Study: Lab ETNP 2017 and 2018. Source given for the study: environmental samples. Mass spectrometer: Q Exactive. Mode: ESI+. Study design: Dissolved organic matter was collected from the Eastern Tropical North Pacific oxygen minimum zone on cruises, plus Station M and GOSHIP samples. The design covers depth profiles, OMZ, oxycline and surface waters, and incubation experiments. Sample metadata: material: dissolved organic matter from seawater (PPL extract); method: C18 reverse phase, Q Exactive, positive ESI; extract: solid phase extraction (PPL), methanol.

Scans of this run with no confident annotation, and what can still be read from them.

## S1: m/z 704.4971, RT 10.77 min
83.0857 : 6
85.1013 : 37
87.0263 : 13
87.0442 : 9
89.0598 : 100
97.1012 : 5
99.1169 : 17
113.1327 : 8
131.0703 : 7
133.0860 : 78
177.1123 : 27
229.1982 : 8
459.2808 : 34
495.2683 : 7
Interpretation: Low-mass fragments fit 133.0860 C6H13O3+, 131.0703 C6H11O3+, 113.1327 C8H17+, 99.1169 C7H15+, 97.1012 C7H13+, 89.0598 C4H9O2+, 87.0442 C4H7O2+, 85.1013 C6H13+, 83.0857 C6H11+. Possible markers: 133.0860 (polyethylene glycol unit), 89.0598 (polyethylene glycol unit).

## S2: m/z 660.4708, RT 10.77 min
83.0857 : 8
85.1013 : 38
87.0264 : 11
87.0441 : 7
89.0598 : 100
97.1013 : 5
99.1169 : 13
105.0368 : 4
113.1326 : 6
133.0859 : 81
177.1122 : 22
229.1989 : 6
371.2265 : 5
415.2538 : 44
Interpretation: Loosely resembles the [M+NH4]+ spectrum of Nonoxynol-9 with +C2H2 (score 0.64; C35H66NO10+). Low-mass fragments fit 133.0859 C6H13O3+, 113.1326 C8H17+, 99.1169 C7H15+, 97.1013 C7H13+, 89.0598 C4H9O2+, 87.0441 C4H7O2+, 85.1013 C6H13+, 83.0857 C6H11+. Possible markers: 133.0859 (polyethylene glycol unit), 89.0598 (polyethylene glycol unit).

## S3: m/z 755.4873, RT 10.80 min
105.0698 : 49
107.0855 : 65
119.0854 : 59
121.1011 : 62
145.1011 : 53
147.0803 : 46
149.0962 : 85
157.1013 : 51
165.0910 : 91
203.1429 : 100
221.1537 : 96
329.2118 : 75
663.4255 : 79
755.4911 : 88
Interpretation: Formula candidates: C48H67O7+ (score 0.64, explains 96%); C41H72O10P+ (score 0.16, explains 96%). Top candidate: [M+H]+ of C48H66O7. Under C48H67O7+: fragments: 663.4255 C41H59O7+, 329.2118 C21H29O3+, 221.1537 C14H21O2+, 203.1429 C14H19O+, 165.0910 C10H13O2+, 157.1013 C12H13+, 149.0962 C10H13O+, 147.0803 C10H11O+, 145.1011 C11H13+, 121.1011 C9H13+, 119.0854 C9H11+, 107.0855 C8H11+, 105.0698 C8H9+.

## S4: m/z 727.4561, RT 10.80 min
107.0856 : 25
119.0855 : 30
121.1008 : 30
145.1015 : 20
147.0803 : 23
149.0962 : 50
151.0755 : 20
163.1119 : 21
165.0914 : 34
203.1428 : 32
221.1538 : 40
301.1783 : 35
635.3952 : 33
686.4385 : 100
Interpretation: Low-mass fragments fit 165.0914 C10H13O2+, 163.1119 C11H15O+, 151.0755 C9H11O2+, 149.0962 C10H13O+, 145.1015 C11H13+, 121.1008 C9H13+, 119.0855 C9H11+, 107.0856 C8H11+.

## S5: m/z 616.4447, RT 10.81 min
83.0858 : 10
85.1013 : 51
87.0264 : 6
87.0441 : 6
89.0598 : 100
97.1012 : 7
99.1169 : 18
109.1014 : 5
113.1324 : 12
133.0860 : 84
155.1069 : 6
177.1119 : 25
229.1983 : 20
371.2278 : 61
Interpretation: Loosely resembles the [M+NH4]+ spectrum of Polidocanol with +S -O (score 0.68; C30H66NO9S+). Low-mass fragments fit 155.1069 C9H15O2+, 133.0860 C6H13O3+, 113.1324 C8H17+, 109.1014 C8H13+, 99.1169 C7H15+, 97.1012 C7H13+, 89.0598 C4H9O2+, 87.0441 C4H7O2+, 85.1013 C6H13+, 83.0858 C6H11+. Possible markers: 133.0860 (polyethylene glycol unit), 89.0598 (polyethylene glycol unit).

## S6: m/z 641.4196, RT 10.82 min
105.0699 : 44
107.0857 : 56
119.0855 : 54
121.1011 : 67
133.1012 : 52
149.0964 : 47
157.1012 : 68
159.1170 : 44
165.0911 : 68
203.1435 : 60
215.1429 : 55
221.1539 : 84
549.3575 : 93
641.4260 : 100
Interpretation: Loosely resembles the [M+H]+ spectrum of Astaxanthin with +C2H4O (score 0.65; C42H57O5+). Formula candidates: C42H57O5+ (score 0.81, explains 96%). Top candidate: [M+H]+ of C42H56O5. Under C42H57O5+: assigned ions: 549.3575 C35H49O5+, 221.1539 C14H21O2+, 215.1429 C15H19O+, 203.1435 C14H19O+, 165.0911 C10H13O2+, 159.1170 C12H15+, 157.1012 C12H13+, 149.0964 C10H13O+, 133.1012 C10H13+, 121.1011 C9H13+, 119.0855 C9H11+, 107.0857 C8H11+, 105.0699 C8H9+.

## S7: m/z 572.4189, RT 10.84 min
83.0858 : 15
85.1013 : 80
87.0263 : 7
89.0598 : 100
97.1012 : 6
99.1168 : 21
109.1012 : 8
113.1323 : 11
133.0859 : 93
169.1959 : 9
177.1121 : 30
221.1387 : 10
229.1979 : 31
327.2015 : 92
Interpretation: Low-mass fragments fit 133.0859 C6H13O3+, 113.1323 C8H17+, 109.1012 C8H13+, 99.1168 C7H15+, 97.1012 C7H13+, 89.0598 C4H9O2+, 85.1013 C6H13+, 83.0858 C6H11+. Possible markers: 133.0859 (polyethylene glycol unit), 89.0598 (polyethylene glycol unit).

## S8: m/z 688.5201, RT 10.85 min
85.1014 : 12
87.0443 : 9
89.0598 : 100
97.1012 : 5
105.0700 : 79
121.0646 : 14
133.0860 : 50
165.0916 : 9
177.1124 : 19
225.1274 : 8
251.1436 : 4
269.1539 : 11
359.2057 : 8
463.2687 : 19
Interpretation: Likely formula C34H70O12 ([M+NH4]+, ion C34H74NO12+). (p = 0.74).
Peaks:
- 85.1014 = C6H13+
- 87.0443 = C4H7O2+
- 89.0598 = C4H9O2+
- 97.1012 = C7H13+
- 105.0700 = C8H9+
- 121.0646 = C8H9O+
- 133.0860 = C6H13O3+
- 165.0916 = C10H13O2+
- 177.1124 = C8H17O4+
- 225.1274 = C16H17O+
- 251.1436 = C18H19O+
- 269.1539 = C18H21O2+
- 359.2057 = C18H31O7+
Structure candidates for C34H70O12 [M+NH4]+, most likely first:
- CCCCCCCCCCCCOCCOCCOCCOCCOCCOCCOCCOCCOCCOCCOCCO: 0.17
- none of these: 0.83

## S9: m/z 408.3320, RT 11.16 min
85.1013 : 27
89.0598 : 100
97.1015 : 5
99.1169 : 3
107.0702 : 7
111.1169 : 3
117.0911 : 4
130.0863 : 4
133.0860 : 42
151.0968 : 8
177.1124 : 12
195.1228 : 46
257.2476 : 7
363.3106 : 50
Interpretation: [M+NH4]+ of C21H42O6; a weak lead is 2-[2-[2-(2-dodecoxyethoxy)ethoxy]ethoxy]ethyl formate, CCCCCCCCCCCCOCCOCCOCCOCCOC=O or something close to it. Likely class: Carboxylic acids and derivatives. (p = 0.56).
Peaks:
- 85.1013 = C6H13+
- 97.1015 = C7H13+
- 107.0702 = C4H11O3+
- 151.0968 = C6H15O4+
- 195.1228 = C8H19O5+
- 257.2476 = C16H33O2+
- 363.3106 = C20H43O5+ (CH3NO lost)
Structure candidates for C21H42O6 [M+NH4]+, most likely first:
- 2-[2-[2-(2-dodecoxyethoxy)ethoxy]ethoxy]ethyl formate, CCCCCCCCCCCCOCCOCCOCCOCCOC=O: 0.56
- none of these: 0.44

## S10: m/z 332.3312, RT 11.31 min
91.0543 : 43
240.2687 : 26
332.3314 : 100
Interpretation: [M]+ of C23H42N: Benzyl-dimethyl-tetradecylammonium, CCCCCCCCCCCCCC[N+](C)(C)Cc1ccccc1, or an isomer much like it. Likely class: Benzene and substituted derivatives. (p = 0.97).
Peaks:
- 91.0543 = C7H7+
- 240.2687 = C16H34N+ (C7H8 lost)
- 332.3314 = C23H42N+ precursor
Structure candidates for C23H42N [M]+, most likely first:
- Benzyl-dimethyl-tetradecylammonium, CCCCCCCCCCCCCC[N+](C)(C)Cc1ccccc1: 0.97
- none of these: 0.03

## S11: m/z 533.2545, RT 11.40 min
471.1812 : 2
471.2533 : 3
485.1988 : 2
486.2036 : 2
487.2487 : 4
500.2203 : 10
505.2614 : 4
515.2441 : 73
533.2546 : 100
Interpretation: Likely formula C33H32N4O3 ([M+H]+, ion C33H33N4O3+). (p = 0.81).
Peaks:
- 487.2487 = C32H31N4O+ (CH2O2 lost)
- 500.2203 = C32H28N4O2+•
- 505.2614 = C32H33N4O2+ (CO lost)
- 515.2441 = C33H31N4O2+ (H2O lost)
- 533.2546 = C33H33N4O3+ precursor

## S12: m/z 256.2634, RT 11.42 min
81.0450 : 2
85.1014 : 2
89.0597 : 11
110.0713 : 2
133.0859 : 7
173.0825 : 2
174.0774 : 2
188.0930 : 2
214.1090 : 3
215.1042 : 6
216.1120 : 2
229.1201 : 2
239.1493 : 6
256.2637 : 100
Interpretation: Best ion formula, uncertain: C16H34NO+. A better scan would help confirm this.

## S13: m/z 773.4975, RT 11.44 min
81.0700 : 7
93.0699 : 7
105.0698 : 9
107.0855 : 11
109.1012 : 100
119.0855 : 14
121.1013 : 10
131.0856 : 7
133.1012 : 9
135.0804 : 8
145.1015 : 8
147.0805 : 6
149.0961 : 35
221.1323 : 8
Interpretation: [M+H]+ of C48H68O8; a weak lead is 19'-Hexanoyloxyfucoxanthin, CCCCCC(=O)OCC(C=C=C1C(C)(C)CC(OC(C)=O)CC1(C)O)=CC=CC(C)=CC=CC=C(C)C=CC=C(C)C(=O)CC12OC1(C)CC(O)CC2(C)C or something close to it. Likely class: Prenol lipids. (p = 0.51).
Peaks:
- 81.0700 = C6H9+
- 93.0699 = C7H9+
- 105.0698 = C8H9+
- 107.0855 = C8H11+
- 109.1012 = C8H13+
- 119.0855 = C9H11+
- 121.1013 = C9H13+
- 131.0856 = C10H11+
- 133.1012 = C10H13+
- 135.0804 = C9H11O+
- 145.1015 = C11H13+
- 147.0805 = C10H11O+
- 149.0961 = C10H13O+
- 221.1323 = C17H17+
Structure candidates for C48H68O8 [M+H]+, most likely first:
- 19'-Hexanoyloxyfucoxanthin, CCCCCC(=O)OCC(C=C=C1C(C)(C)CC(OC(C)=O)CC1(C)O)=CC=CC(C)=CC=CC=C(C)C=CC=C(C)C(=O)CC12OC1(C)CC(O)CC2(C)C: 0.35
- none of these: 0.65

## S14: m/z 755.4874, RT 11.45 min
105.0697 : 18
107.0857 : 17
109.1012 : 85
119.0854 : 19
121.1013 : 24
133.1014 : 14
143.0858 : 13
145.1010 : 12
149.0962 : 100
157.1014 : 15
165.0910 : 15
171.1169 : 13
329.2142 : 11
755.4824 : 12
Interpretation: Likely formula C48H66O7 ([M+H]+, ion C48H67O7+). (p = 0.76).
Peaks:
- 105.0697 = C8H9+
- 107.0857 = C8H11+
- 109.1012 = C8H13+
- 119.0854 = C9H11+
- 121.1013 = C9H13+
- 133.1014 = C10H13+
- 143.0858 = C11H11+
- 145.1010 = C11H13+
- 149.0962 = C10H13O+
- 157.1014 = C12H13+
- 165.0910 = C10H13O2+
- 171.1169 = C13H15+
- 755.4824 = C48H67O7+ precursor

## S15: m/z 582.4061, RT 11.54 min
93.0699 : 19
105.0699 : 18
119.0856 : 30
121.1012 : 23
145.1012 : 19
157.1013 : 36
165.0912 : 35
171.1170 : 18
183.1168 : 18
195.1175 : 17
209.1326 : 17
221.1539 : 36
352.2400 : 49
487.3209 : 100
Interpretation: Low-mass fragments fit 171.1170 C13H15+, 165.0912 C10H13O2+, 157.1013 C12H13+, 145.1012 C11H13+, 121.1012 C9H13+, 119.0856 C9H11+, 105.0699 C8H9+, 93.0699 C7H9+.

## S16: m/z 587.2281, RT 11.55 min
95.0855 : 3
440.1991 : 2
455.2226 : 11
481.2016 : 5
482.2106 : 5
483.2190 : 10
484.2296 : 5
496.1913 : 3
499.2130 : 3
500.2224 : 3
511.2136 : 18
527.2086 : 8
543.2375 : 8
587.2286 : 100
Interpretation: Likely formula C35H30N4O5 ([M+H]+, ion C35H31N4O5+). (p = 0.73).
Peaks:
- 95.0855 = C7H11+
- 483.2190 = C32H27N4O+
- 496.1913 = C34H26NO3+ (CH5N3O2 lost)
- 499.2130 = C32H27N4O2+ (C3H4O3 lost)
- 500.2224 = C34H30NO3+ (CHN3O2 lost)
- 511.2136 = C33H27N4O2+ (C2H4O3 lost)
- 527.2086 = C33H27N4O3+ (C2H4O2 lost)
- 543.2375 = C34H31N4O3+ (CO2 lost)
- 587.2286 = C35H31N4O5+ precursor
Structure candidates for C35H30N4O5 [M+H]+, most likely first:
- C=CC1=C(C)c2cc3[nH]c(c(C=CC(=O)O)c3C)c3c4nc(cc5[nH]c(cc1n2)c(C)c5C=C)C(C)=C4C(=O)C3C(=O)OC: 0.44
- none of these: 0.56

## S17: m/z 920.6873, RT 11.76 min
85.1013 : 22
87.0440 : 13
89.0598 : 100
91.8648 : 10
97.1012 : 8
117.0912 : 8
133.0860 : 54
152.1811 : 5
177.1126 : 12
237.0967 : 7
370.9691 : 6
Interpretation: [M+NH4]+ of C46H94O16; a weak lead is CCCCCCCCCCCCCCCCOCCOCCOCCOCCOCCOCCOCCOCCOCCOCCOCCOCCOCCOCCOCCO or something close to it. (p = 0.51).
Peaks:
- 85.1013 = C6H13+
- 87.0440 = C4H7O2+
- 89.0598 = C4H9O2+
- 97.1012 = C7H13+
- 117.0912 = C6H13O2+
- 133.0860 = C6H13O3+
- 177.1126 = C8H17O4+
- 237.0967 = C9H17O7+
Structure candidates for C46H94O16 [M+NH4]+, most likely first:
- CCCCCCCCCCCCCCCCOCCOCCOCCOCCOCCOCCOCCOCCOCCOCCOCCOCCOCCOCCOCCO: 0.37
- none of these: 0.63

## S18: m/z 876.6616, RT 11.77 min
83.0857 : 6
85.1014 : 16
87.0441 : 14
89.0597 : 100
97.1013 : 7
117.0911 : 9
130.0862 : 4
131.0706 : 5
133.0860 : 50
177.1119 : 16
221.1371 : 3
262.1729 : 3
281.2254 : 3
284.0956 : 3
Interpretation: [M+NH4]+ of C44H90O15; a weak lead is CCCCCCCCCCCCCCCCOCCOCCOCCOCCOCCOCCOCCOCCOCCOCCOCCOCCOCCOCCO or something close to it. (p = 0.52).
Peaks:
- 83.0857 = C6H11+
- 85.1014 = C6H13+
- 87.0441 = C4H7O2+
- 89.0597 = C4H9O2+
- 97.1013 = C7H13+
- 117.0911 = C6H13O2+
- 131.0706 = C6H11O3+
- 133.0860 = C6H13O3+
- 177.1119 = C8H17O4+
Structure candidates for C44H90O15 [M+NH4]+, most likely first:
- CCCCCCCCCCCCCCCCOCCOCCOCCOCCOCCOCCOCCOCCOCCOCCOCCOCCOCCOCCO: 0.43
- none of these: 0.57

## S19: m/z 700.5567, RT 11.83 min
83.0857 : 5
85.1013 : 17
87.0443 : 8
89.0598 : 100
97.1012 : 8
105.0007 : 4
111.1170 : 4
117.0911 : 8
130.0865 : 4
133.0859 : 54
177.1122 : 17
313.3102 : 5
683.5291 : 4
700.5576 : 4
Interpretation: [M+NH4]+ of C36H74O11; a weak lead is CCCCCCCCCCCCCCCCOCCOCCOCCOCCOCCOCCOCCOCCOCCOCCO or something close to it. (p = 0.50).
Peaks:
- 83.0857 = C6H11+
- 85.1013 = C6H13+
- 87.0443 = C4H7O2+
- 89.0598 = C4H9O2+
- 97.1012 = C7H13+
- 111.1170 = C8H15+
- 117.0911 = C6H13O2+
- 133.0859 = C6H13O3+
- 177.1122 = C8H17O4+
- 313.3102 = C20H41O2+
- 683.5291 = C36H75O11+ (NH3 lost)
- 700.5576 = C36H78NO11+ precursor
Structure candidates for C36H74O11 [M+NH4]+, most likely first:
- CCCCCCCCCCCCCCCCOCCOCCOCCOCCOCCOCCOCCOCCOCCOCCO: 0.50
- none of these: 0.50

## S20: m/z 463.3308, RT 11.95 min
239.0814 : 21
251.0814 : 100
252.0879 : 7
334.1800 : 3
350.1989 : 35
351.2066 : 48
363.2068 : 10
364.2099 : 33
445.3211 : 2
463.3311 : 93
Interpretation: [M+H]+ of C30H42N2O2; a weak lead is 1,4-bis(octylamino)anthracene-9,10-dione, CCCCCCCCNc1ccc(NCCCCCCCC)c2c1C(=O)c1ccccc1C2=O or something close to it. (p = 0.53).
Peaks:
- 239.0814 = C14H11N2O2+
- 251.0814 = C15H11N2O2+
- 350.1989 = C22H26N2O2+•
- 351.2066 = C22H27N2O2+
- 363.2068 = C23H27N2O2+
- 463.3311 = C30H43N2O2+ precursor
Structure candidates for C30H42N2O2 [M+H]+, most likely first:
- 1,4-bis(octylamino)anthracene-9,10-dione, CCCCCCCCNc1ccc(NCCCCCCCC)c2c1C(=O)c1ccccc1C2=O: 0.26
- 1,4-bis(2-ethylhexylamino)anthracene-9,10-dione, CCCCC(CC)CNc1ccc(NCC(CC)CCCC)c2c1C(=O)c1ccccc1C2=O: 0.26
- none of these: 0.48

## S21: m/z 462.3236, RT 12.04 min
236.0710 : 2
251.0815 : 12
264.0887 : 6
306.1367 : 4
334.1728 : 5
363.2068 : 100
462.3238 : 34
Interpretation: Formula candidates: C24H48NO5S+ (score 0.09, explains 72%).

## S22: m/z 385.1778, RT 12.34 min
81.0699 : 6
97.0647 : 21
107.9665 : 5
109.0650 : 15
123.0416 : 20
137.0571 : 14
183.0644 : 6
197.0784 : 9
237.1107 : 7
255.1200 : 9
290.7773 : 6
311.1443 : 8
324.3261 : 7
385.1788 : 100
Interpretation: Low-mass fragments fit 109.0650 C7H9O+, 97.0647 C6H9O+, 81.0699 C6H9+.

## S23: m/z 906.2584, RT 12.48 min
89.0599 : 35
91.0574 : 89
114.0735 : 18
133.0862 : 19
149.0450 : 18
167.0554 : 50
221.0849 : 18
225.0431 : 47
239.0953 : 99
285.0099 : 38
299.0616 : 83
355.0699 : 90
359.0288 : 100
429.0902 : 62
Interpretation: Likely siloxane background ion. (p = 0.95)

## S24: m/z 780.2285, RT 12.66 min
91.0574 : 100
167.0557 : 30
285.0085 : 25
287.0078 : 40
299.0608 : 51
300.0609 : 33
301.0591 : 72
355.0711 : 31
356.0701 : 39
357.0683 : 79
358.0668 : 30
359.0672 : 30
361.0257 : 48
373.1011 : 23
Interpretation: Unknown.

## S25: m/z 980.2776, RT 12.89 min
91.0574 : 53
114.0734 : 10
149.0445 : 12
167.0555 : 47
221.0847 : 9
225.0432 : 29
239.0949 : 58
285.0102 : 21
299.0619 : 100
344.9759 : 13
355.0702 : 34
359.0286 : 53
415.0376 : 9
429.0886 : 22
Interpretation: Likely siloxane background ion. (p = 0.95)

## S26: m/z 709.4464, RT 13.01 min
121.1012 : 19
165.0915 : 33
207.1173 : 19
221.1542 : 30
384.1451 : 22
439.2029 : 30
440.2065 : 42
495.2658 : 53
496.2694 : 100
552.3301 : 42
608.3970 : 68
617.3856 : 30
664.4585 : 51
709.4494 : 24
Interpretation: Low-mass fragments fit 165.0915 C10H13O2+, 121.1012 C9H13+.

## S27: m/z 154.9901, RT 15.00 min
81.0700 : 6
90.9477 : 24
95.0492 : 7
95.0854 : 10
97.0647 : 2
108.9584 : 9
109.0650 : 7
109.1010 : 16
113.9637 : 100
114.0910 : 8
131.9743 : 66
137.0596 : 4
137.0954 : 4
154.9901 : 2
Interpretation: Likely iron adduct ion: FeC4H7N2O+. (p = 0.92)
